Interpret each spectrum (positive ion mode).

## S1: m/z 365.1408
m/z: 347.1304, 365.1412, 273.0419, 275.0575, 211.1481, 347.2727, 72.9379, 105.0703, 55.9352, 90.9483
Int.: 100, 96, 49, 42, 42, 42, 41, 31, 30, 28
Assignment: Losses from the precursor: H2O to 347.1304. Small ions: 105.0703 C8H9+. No confident formula. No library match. CE 27.5.

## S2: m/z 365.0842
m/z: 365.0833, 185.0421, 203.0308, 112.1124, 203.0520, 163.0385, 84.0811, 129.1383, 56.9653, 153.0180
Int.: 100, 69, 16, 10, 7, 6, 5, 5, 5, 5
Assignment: [M+Na]+ of C15H18O9; a weak lead is Caffeic acid hexoside, O=C(C=Cc1ccc(O)c(O)c1)OC1OC(CO)C(O)C(O)C1O or something close to it. (p = 0.66). CE 27.5.
Annotated peaks: 365.0833 = C15H18NaO9+ (precursor); 203.0520 = C6H12NaO6+; 203.0308 = C9H8NaO4+; 185.0421 = C6H10NaO5+; 163.0385 = C9H7O3+; 153.0180 = C7H5O4+
Ranked candidates for C15H18O9 [M+Na]+: Caffeic acid hexoside, O=C(C=Cc1ccc(O)c(O)c1)OC1OC(CO)C(O)C(O)C1O: 30%; Glucocaffeic acid, O=C(O)C=Cc1ccc(OC2OC(CO)C(O)C(O)C2O)c(O)c1: 6%; Caffeic acid 3-glucoside, O=C(O)C=Cc1ccc(O)c(OC2OC(CO)C(O)C(O)C2O)c1: 5%; O=C(O)C(=Cc1ccc(O)cc1)OC1OC(CO)C(O)C(O)C1O: 4%; something else: 55%

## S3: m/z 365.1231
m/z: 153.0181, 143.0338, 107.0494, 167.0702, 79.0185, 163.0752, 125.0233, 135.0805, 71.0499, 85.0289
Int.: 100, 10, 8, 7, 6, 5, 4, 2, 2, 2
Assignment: Best ion formula, uncertain: C18H21O8+. (p = 0.77). CE 27.5.
Annotated peaks: 167.0702 = C9H11O3+; 163.0752 = C10H11O2+; 153.0181 = C7H5O4+; 143.0338 = C6H7O4+; 125.0233 = C6H5O3+; 107.0494 = C7H7O+; 79.0185 = C5H3O+

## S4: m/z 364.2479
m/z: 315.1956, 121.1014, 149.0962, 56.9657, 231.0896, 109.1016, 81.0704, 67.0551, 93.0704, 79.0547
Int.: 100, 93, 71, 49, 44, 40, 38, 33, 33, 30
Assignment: Likely formula C21H30O4 ([M+NH4]+, ion C21H34NO4+). (p = 0.83). CE 27.5.
Annotated peaks: 315.1956 = C20H27O3+ (loss of CH7NO); 149.0962 = C10H13O+; 121.1014 = C9H13+; 109.1016 = C8H13+; 93.0704 = C7H9+; 81.0704 = C6H9+; 79.0547 = C6H7+; 67.0551 = C5H7+

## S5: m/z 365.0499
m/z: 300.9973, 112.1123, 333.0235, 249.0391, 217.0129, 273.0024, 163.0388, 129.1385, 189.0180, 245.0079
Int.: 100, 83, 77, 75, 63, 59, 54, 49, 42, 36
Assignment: Losses from the precursor: CH4O to 333.0235, C6H8O6 to 189.0180. Small ions: 129.1385 C7H17N2+, 112.1123 C7H14N+. Tentative formulas, best first: C10H14N4O9P+, score 0.10. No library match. CE 27.5.

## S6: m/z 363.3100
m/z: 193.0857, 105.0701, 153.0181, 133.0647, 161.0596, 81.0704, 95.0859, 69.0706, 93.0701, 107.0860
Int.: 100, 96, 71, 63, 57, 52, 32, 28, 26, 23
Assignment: Small ions: 107.0860 C8H11+, 105.0701 C8H9+, 95.0859 C7H11+, 93.0701 C7H9+, 81.0704 C6H9+. No confident formula. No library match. CE 27.5.

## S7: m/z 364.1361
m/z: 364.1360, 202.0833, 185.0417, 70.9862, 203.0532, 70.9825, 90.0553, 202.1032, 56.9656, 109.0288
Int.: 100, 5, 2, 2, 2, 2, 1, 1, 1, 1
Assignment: Best ion formula, uncertain: C16H23NNaO7+. (p = 0.80). CE 27.5.
Annotated peaks: 364.1360 = C16H23NNaO7+ (precursor); 203.0532 = C6H12NaO6+; 202.0833 = C10H13NNaO2+; 185.0417 = C6H10NaO5+; 109.0288 = C6H5O2+; 90.0553 = C3H8NO2+
Ranked candidates for C16H23NO7 [M+Na]+: CC(=O)NCCc1ccc(OC2OC(CO)C(O)C(O)C2O)cc1: 17%; something else: 83%

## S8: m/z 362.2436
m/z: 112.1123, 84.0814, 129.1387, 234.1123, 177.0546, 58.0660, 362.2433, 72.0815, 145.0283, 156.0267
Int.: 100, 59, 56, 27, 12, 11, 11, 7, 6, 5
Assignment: Best ion formula, uncertain: C20H32N3O3+. (p = 0.65). CE 27.5.
Annotated peaks: 362.2433 = C20H32N3O3+ (precursor); 234.1123 = C13H16NO3+; 177.0546 = C10H9O3+; 145.0283 = C9H5O2+; 129.1387 = C7H17N2+; 112.1123 = C7H14N+; 84.0814 = C5H10N+; 72.0815 = C4H10N+; 58.0660 = C3H8N+

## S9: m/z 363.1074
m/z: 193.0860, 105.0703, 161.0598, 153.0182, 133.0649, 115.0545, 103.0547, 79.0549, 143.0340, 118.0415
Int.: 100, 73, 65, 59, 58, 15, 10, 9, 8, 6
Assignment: Small ions: 143.0340 C6H7O4+, 115.0545 C9H7+, 105.0703 C8H9+, 103.0547 C8H7+. Tentative formulas, best first: C10H25N2O8P2+, score 0.29. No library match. CE 27.5.

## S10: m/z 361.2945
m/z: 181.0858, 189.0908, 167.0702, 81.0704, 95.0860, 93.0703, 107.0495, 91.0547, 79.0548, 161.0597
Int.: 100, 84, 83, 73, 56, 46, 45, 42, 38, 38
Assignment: Likely formula C20H40O5 ([M+H]+, ion C20H41O5+). (p = 0.90). CE 27.5.
Annotated peaks: 107.0495 = C7H7O+; 95.0860 = C7H11+; 93.0703 = C7H9+; 91.0547 = C7H7+; 81.0704 = C6H9+; 79.0548 = C6H7+

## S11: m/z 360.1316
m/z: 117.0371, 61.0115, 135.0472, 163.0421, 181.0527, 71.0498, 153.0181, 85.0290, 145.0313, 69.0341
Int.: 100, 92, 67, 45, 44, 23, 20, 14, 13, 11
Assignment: Small ions: 85.0290 C4H5O2+. No confident formula. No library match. CE 27.5.

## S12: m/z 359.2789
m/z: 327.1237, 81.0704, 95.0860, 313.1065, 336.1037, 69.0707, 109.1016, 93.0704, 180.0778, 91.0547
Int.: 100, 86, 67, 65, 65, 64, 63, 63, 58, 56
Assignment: Best ion formula, uncertain: C20H39O5+. CE 27.5.

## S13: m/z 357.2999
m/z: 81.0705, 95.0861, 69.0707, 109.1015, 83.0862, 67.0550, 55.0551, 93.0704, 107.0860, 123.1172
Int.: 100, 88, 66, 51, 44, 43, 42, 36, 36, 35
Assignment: Likely formula C21H40O4 ([M+H]+, ion C21H41O4+). Class: Fatty Acyls. (p = 0.89). CE 27.5.
Annotated peaks: 123.1172 = C9H15+; 109.1015 = C8H13+; 107.0860 = C8H11+; 95.0861 = C7H11+; 93.0704 = C7H9+; 83.0862 = C6H11+; 81.0705 = C6H9+; 69.0707 = C5H9+; 67.0550 = C5H7+; 55.0551 = C4H7+
Ranked candidates for C21H40O4 [M+H]+: Japanic acid, O=C(O)CCCCCCCCCCCCCCCCCCCC(=O)O: 46%; something else: 54%

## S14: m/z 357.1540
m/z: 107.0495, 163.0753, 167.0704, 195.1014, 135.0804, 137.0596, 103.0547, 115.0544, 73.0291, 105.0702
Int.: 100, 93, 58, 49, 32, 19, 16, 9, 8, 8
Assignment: Composition C17H25O8+; not identified further. (p = 0.96). CE 27.5.
Annotated peaks: 195.1014 = C11H15O3+; 167.0704 = C9H11O3+; 163.0753 = C10H11O2+; 137.0596 = C8H9O2+; 135.0804 = C9H11O+; 115.0544 = C9H7+; 107.0495 = C7H7O+; 105.0702 = C8H9+; 103.0547 = C8H7+; 73.0291 = C3H5O2+
Ranked candidates: Dihydrosyringin, COc1cc(CCCO)cc(OC)c1OC1OC(CO)C(O)C(O)C1O as [M+H-H2O]+: 24%; COc1cc(CCCO)cc(OC)c1OC1=CC(O)C(O)C(CO)O1 as [M+H]+: 14%; Acantrifoside E, CC=Cc1cc(OC)c(OC2OC(CO)C(O)C(O)C2O)c(OC)c1 as [M+H]+: 5%; something else: 57%

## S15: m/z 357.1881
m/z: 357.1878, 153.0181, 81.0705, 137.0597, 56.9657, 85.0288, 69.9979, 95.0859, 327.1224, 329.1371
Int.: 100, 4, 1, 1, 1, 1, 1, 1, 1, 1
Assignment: Small ions: 137.0597 C8H9O2+, 95.0859 C7H11+, 85.0288 C4H5O2+. No confident formula. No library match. CE 27.5.

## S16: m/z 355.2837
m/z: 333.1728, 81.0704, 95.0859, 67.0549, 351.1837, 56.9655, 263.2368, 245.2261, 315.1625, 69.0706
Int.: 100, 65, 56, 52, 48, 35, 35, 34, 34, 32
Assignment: Composition C21H39O4+; not identified further. (p = 1.00). CE 27.5.
Annotated peaks: 263.2368 = C18H31O+ (loss of C3H8O3); 245.2261 = C18H29+; 95.0859 = C7H11+; 81.0704 = C6H9+; 69.0706 = C5H9+; 67.0549 = C5H7+

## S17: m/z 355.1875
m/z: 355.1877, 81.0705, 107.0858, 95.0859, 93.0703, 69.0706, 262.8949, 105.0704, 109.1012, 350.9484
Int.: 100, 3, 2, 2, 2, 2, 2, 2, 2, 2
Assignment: Likely formula C20H28O4 ([M+Na]+, ion C20H28NaO4+). (p = 0.78). CE 27.5.
Annotated peaks: 355.1877 = C20H28NaO4+ (precursor); 109.1012 = C8H13+; 107.0858 = C8H11+; 105.0704 = C8H9+; 95.0859 = C7H11+; 93.0703 = C7H9+; 81.0705 = C6H9+; 69.0706 = C5H9+

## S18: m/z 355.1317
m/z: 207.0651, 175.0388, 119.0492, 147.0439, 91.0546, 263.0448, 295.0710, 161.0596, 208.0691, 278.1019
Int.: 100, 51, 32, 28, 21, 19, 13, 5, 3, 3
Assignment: Small ions: 91.0546 C7H7+. Often a marker: 91.0546 (benzyl or tropylium); isomers are possible. Tentative formulas, best first: C16H23N2O5S+, score 0.31. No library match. CE 27.5.

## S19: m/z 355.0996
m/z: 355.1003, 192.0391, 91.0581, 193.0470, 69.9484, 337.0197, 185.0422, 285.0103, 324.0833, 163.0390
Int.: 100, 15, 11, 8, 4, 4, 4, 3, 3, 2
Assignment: Likely formula C14H20O9 ([M+Na]+, ion C14H20NaO9+). CE 27.5.

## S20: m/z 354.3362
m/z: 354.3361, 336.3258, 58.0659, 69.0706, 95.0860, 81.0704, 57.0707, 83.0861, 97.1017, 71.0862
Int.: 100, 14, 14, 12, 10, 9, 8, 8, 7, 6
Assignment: Likely formula C22H43NO2 ([M+H]+, ion C22H44NO2+). (p = 0.75). CE 27.5.
Annotated peaks: 354.3361 = C22H44NO2+ (precursor); 336.3258 = C22H42NO+ (loss of H2O); 97.1017 = C7H13+; 95.0860 = C7H11+; 83.0861 = C6H11+; 81.0704 = C6H9+; 71.0862 = C5H11+; 69.0706 = C5H9+; 58.0659 = C3H8N+; 57.0707 = C4H9+

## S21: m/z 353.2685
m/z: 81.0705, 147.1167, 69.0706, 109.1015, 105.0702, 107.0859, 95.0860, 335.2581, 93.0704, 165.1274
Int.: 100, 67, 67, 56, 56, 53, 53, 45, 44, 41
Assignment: Likely formula C21H36O4 ([M+H]+, ion C21H37O4+). (p = 0.82). CE 27.5.
Annotated peaks: 335.2581 = C21H35O3+ (loss of H2O); 165.1274 = C11H17O+; 147.1167 = C11H15+; 109.1015 = C8H13+; 107.0859 = C8H11+; 105.0702 = C8H9+; 95.0860 = C7H11+; 93.0704 = C7H9+; 81.0705 = C6H9+; 69.0706 = C5H9+
Ranked candidates for C21H36O4 [M+H]+: CCC1CC(C)CCCC2(C)OC2CCOC(=O)CCC(C)(C)C1=O: 6%; CC1=CC(C)COC(=O)CC(O)C(C)(C)C(=O)C(C)CC(C)CCC1: 4%; something else: 90%

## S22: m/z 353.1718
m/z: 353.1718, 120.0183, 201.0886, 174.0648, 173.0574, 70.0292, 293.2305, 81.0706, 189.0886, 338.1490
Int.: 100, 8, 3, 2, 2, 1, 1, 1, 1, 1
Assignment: Best ion formula, uncertain: C20H26NaO4+. (p = 0.80). CE 27.5.
Annotated peaks: 353.1718 = C20H26NaO4+ (precursor); 338.1490 = C19H23NaO4+•; 201.0886 = C11H14NaO2+; 189.0886 = C10H14NaO2+; 174.0648 = C9H11NaO2+•; 173.0574 = C9H10NaO2+; 81.0706 = C6H9+

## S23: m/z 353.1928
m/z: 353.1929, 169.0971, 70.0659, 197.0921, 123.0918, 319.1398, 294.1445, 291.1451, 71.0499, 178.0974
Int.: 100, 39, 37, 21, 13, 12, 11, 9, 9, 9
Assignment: Best ion formula, uncertain: C15H25N6O4+. (p = 0.80). CE 27.5.
Annotated peaks: 353.1929 = C15H25N6O4+ (precursor); 294.1445 = C14H20N3O4+ (loss of CH5N3); 291.1451 = C14H19N4O3+ (loss of CH6N2O); 197.0921 = C9H13N2O3+; 178.0974 = C9H12N3O+; 169.0971 = C8H13N2O2+; 123.0918 = C7H11N2+; 71.0499 = C4H7O+; 70.0659 = C4H8N+

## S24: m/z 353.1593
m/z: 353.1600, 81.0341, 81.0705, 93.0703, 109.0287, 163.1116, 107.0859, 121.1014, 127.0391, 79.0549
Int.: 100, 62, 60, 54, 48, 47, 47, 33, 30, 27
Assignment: Likely formula C18H24O7 ([M+H]+, ion C18H25O7+). (p = 0.84). CE 27.5.
Annotated peaks: 353.1600 = C18H25O7+ (precursor); 163.1116 = C11H15O+; 127.0391 = C6H7O3+; 121.1014 = C9H13+; 109.0287 = C6H5O2+; 107.0859 = C8H11+; 93.0703 = C7H9+; 81.0705 = C6H9+; 81.0341 = C5H5O+; 79.0549 = C6H7+

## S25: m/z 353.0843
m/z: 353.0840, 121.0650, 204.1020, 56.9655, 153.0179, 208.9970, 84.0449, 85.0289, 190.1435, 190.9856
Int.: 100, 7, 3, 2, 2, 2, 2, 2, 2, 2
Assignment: Small ions: 121.0650 C8H9O+, 85.0289 C4H5O2+, 84.0449 C4H6NO+. Often a marker: 84.0449 (glutamate or glutamine fragment); isomers are possible. No confident formula. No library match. CE 27.5.

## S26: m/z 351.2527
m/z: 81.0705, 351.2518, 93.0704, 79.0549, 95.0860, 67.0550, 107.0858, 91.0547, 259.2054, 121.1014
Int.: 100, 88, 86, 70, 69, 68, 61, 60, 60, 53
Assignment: Likely formula C21H34O4 ([M+H]+, ion C21H35O4+). (p = 0.92). CE 27.5.
Annotated peaks: 351.2518 = C21H35O4+ (precursor); 259.2054 = C18H27O+ (loss of C3H8O3); 121.1014 = C9H13+; 107.0858 = C8H11+; 95.0860 = C7H11+; 93.0704 = C7H9+; 91.0547 = C7H7+; 81.0705 = C6H9+; 79.0549 = C6H7+; 67.0550 = C5H7+

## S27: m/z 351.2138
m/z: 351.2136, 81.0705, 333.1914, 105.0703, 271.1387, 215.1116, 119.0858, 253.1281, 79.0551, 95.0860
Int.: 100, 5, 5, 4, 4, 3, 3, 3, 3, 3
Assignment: Small ions: 119.0858 C9H11+, 105.0703 C8H9+, 95.0860 C7H11+. No confident formula. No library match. CE 27.5.

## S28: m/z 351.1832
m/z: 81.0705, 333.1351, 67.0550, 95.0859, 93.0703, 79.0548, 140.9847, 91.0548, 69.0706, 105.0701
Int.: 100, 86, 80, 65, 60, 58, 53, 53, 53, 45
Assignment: Small ions: 105.0701 C8H9+, 95.0859 C7H11+, 93.0703 C7H9+, 91.0548 C7H7+. Often a marker: 91.0548 (benzyl or tropylium); isomers are possible. No confident formula. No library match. CE 27.5.

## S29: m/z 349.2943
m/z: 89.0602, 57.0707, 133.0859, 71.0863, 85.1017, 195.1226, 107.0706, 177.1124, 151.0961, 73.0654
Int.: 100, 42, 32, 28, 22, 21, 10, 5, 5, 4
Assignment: Likely 2-[2-[2-(2-undecoxyethoxy)ethoxy]ethoxy]ethanol, CCCCCCCCCCCOCCOCCOCCOCCO or a close isomer (C19H40O5, [M+H]+). Class: Organooxygen compounds. (p = 0.71). CE 27.5.
Annotated peaks: 195.1226 = C8H19O5+; 151.0961 = C6H15O4+; 107.0706 = C4H11O3+; 85.1017 = C6H13+; 73.0654 = C4H9O+; 71.0863 = C5H11+; 57.0707 = C4H9+
Ranked candidates for C19H40O5 [M+H]+: 2-[2-[2-(2-undecoxyethoxy)ethoxy]ethoxy]ethanol, CCCCCCCCCCCOCCOCCOCCOCCO: 71%; something else: 29%

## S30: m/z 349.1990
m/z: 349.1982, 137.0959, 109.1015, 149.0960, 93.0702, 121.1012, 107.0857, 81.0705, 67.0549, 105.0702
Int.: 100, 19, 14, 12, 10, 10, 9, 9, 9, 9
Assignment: Small ions: 149.0960 C10H13O+, 137.0959 C9H13O+, 121.1012 C9H13+, 109.1015 C8H13+, 107.0857 C8H11+, 105.0702 C8H9+, 93.0702 C7H9+. No confident formula. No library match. CE 27.5.

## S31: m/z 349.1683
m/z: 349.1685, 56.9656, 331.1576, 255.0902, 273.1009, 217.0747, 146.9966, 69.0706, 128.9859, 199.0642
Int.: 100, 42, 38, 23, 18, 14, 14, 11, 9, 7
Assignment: Likely calcium adduct ion: CaC18H29O4+. (p = 0.56). CE 27.5.

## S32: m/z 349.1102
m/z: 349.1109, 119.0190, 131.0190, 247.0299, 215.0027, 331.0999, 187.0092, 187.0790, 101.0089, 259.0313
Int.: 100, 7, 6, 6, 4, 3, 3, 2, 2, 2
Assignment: Losses from the precursor: H2O to 331.0999. No confident formula. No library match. CE 27.5.

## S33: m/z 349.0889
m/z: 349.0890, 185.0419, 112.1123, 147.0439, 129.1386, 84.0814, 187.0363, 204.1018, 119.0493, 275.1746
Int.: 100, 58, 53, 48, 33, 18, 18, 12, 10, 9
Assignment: Losses from the precursor: C6H10O5 to 187.0363. Small ions: 129.1386 C7H17N2+, 112.1123 C7H14N+. Tentative formulas, best first: C13H21N2O5S2+, score 0.10. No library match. CE 27.5.

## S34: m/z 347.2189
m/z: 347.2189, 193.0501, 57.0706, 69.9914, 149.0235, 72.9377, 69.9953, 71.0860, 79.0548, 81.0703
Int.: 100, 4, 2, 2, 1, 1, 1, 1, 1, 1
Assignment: Small ions: 81.0703 C6H9+, 71.0860 C5H11+. No confident formula. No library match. CE 27.5.
